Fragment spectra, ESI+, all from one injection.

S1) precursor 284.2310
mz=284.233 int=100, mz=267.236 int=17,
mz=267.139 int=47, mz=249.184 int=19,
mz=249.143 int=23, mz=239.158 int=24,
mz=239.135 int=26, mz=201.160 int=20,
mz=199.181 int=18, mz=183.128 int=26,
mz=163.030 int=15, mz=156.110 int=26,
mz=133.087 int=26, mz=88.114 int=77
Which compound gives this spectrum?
Unknown. It comes off at 0.1 min.

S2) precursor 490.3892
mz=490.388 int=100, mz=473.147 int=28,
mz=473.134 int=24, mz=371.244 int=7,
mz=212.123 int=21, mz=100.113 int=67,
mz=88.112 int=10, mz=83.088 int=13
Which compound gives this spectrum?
Low-mass fragments fit 100.113 C6H14N+, 88.112 C5H14N+. It comes off at 0.2 min.

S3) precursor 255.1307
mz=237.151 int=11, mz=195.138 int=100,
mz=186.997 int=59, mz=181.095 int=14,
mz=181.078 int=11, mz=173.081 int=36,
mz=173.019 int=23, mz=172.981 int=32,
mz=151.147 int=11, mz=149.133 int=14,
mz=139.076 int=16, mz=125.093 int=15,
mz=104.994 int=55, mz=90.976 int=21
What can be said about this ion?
Unassigned. It comes off at 0.3 min.

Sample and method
Source: Mus musculus
Study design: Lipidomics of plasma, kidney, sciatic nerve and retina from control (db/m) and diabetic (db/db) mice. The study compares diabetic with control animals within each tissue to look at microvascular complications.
Sample: genotype: db/m; material: plasma; enos background: +/+; health: control
Data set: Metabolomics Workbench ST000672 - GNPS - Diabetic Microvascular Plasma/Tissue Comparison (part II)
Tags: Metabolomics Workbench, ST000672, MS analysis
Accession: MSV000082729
